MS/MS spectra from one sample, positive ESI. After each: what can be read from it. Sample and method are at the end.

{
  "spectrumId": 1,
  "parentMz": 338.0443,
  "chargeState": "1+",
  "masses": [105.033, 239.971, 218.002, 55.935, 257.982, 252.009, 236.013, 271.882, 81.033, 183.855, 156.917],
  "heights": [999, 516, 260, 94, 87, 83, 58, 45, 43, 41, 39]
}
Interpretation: Candidate ion formulas, none certain: C13H12N3O6S+, score 0.65. Top candidate: [M+H]+ of C13H11N3O6S. Assuming C13H12N3O6S+: fragment formulas: 257.982 C7H4N3O6S+, 105.033 C7H5O+. Eluted at 257 s.

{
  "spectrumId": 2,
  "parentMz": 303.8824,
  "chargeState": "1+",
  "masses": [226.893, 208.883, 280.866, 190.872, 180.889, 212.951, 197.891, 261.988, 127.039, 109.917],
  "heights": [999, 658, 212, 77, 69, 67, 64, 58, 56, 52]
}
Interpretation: Likely inorganic or metal-containing ion. Eluted at 235 s.

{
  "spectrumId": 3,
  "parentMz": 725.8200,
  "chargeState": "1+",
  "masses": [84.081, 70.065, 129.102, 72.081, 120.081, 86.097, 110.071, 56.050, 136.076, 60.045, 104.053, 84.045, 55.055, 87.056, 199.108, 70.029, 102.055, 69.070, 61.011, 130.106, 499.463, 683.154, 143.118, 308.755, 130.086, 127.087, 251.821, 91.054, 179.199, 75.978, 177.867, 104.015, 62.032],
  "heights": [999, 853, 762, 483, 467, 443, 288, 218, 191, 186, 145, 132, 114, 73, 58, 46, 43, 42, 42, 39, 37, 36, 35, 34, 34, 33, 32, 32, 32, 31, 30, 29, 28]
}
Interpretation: Fragments with one fitting formula: 129.102 C6H13N2O+, 120.081 C8H10N+, 84.081 C5H10N+, 72.081 C4H10N+, 70.065 C4H8N+. Eluted at 253 s.

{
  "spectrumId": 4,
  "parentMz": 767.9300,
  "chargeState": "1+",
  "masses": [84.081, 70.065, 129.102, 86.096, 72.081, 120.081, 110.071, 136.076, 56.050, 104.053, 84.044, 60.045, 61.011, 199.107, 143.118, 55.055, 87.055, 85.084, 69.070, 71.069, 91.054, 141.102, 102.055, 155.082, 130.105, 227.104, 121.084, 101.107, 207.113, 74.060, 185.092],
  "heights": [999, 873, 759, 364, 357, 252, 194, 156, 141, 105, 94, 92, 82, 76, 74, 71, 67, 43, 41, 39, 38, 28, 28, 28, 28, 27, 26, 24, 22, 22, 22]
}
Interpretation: Fragments with one fitting formula: 129.102 C6H13N2O+, 86.096 C5H12N+, 84.081 C5H10N+, 72.081 C4H10N+, 70.065 C4H8N+. Eluted at 253 s.

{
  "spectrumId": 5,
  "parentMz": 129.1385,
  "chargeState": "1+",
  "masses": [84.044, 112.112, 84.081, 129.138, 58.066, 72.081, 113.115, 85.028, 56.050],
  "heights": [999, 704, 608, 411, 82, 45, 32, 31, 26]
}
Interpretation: Neutral losses: NH3 to 112.112, C2H7N to 84.081. Fragments: 112.112 C7H14N+, 84.081 C5H10N+, 58.066 C3H8N+. The ion is C7H17N2+. Possibly formed in the source. Eluted at 15 s.

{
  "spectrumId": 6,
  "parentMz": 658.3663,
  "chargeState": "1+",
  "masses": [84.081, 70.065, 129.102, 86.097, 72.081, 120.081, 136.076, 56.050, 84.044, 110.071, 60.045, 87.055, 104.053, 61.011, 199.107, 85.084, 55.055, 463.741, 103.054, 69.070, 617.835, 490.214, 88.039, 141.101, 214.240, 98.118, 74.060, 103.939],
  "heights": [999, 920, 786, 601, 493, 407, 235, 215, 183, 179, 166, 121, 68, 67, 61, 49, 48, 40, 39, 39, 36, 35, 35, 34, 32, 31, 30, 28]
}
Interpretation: Fragments with one fitting formula: 129.102 C6H13N2O+, 86.097 C5H12N+, 84.081 C5H10N+, 72.081 C4H10N+, 70.065 C4H8N+. Candidate ion formulas, none certain: C30H52N5O11+, score 0.09. Eluted at 254 s.

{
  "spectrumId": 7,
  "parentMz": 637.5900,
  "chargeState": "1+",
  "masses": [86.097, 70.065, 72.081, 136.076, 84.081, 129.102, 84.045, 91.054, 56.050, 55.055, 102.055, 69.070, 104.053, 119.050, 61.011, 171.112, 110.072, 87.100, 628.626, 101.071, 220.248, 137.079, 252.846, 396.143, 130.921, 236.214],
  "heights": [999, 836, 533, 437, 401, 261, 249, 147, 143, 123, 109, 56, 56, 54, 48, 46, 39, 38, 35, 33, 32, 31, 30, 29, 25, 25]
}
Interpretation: Fragments with one fitting formula: 136.076 C8H10NO+, 86.097 C5H12N+, 84.081 C5H10N+, 72.081 C4H10N+, 70.065 C4H8N+. Eluted at 256 s.

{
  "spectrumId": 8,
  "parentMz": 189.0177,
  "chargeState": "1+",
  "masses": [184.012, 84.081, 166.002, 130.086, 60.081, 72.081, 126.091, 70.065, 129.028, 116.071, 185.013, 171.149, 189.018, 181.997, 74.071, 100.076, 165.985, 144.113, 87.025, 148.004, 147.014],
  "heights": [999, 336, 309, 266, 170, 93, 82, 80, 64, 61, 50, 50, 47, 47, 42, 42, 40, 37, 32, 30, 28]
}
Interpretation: No confident match or formula. Eluted at 16 s.

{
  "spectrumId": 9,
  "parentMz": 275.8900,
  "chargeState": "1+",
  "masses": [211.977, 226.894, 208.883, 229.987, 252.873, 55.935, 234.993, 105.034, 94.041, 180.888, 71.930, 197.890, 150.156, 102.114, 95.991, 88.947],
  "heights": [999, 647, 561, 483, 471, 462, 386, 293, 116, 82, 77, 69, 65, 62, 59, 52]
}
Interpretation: Likely inorganic or metal-containing ion. Eluted at 174 s.

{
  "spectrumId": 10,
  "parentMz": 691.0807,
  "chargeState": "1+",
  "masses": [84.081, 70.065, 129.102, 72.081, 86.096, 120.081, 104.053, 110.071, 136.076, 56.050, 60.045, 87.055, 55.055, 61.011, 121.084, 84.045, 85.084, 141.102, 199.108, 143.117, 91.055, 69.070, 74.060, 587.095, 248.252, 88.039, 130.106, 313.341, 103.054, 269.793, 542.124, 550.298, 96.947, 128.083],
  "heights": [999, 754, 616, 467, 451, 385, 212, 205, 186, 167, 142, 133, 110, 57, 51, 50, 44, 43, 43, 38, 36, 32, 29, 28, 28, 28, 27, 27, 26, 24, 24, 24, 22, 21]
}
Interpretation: Fragments with one fitting formula: 129.102 C6H13N2O+, 86.096 C5H12N+, 84.081 C5H10N+, 72.081 C4H10N+, 70.065 C4H8N+. Eluted at 254 s.

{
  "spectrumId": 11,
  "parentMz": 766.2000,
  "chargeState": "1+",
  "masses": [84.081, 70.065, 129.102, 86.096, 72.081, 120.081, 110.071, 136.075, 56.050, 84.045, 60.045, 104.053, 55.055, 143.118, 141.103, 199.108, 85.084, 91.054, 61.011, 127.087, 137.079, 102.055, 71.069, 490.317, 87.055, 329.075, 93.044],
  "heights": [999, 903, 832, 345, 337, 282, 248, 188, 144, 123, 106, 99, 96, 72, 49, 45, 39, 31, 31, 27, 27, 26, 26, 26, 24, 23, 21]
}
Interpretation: Fragments with one fitting formula: 129.102 C6H13N2O+, 86.096 C5H12N+, 84.081 C5H10N+, 72.081 C4H10N+, 70.065 C4H8N+. Eluted at 252 s.

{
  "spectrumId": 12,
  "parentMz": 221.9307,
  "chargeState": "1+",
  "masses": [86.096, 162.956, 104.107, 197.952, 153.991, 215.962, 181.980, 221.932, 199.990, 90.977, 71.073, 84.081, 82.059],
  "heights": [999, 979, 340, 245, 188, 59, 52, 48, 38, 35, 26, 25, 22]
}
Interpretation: Likely inorganic or metal-containing ion. Eluted at 14 s.

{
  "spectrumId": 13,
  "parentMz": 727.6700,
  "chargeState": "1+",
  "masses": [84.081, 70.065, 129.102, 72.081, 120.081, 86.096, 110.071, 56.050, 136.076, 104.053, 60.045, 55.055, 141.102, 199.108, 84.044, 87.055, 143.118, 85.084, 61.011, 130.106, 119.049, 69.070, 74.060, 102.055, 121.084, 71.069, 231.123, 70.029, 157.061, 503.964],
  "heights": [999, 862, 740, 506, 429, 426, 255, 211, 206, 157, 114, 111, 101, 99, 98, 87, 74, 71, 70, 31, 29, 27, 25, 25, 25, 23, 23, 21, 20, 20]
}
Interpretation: Candidate ion formulas, none certain: C47H87N2O3+, score 0.73. Top candidate: [M+H]+ of C47H86N2O3. Assuming C47H87N2O3+: fragment formulas: 129.102 C6H13N2O+, 120.081 C8H10N+, 86.096 C5H12N+, 84.081 C5H10N+, 72.081 C4H10N+, 70.065 C4H8N+. Eluted at 253 s.

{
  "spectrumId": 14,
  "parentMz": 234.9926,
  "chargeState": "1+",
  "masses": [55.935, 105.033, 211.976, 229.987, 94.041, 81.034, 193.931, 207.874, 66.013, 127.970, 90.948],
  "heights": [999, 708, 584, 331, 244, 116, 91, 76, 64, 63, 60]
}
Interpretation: Likely inorganic or metal-containing ion. Eluted at 173 s.

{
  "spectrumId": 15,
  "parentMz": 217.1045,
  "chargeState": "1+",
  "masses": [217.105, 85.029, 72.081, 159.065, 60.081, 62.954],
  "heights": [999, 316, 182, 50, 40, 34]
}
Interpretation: Fragments with one fitting formula: 159.065 C7H11O4+, 72.081 C4H10N+, 60.081 C3H10N+. Eluted at 30 s.

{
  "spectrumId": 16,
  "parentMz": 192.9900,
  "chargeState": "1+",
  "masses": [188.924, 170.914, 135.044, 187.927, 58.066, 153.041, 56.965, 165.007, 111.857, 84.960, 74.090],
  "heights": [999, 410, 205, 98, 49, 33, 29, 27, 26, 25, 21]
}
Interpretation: Likely inorganic or metal-containing ion. Eluted at 23 s.

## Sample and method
Organism or sample type: Mus musculus
Acquired on: Q Exactive
Material: uterus
Sex: female
Extract: methanol-water (1:1)
Method: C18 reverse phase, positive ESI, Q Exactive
Dataset: ABX 3D Mouse Plates 17-21
Tags: Antibiotics, mouse models
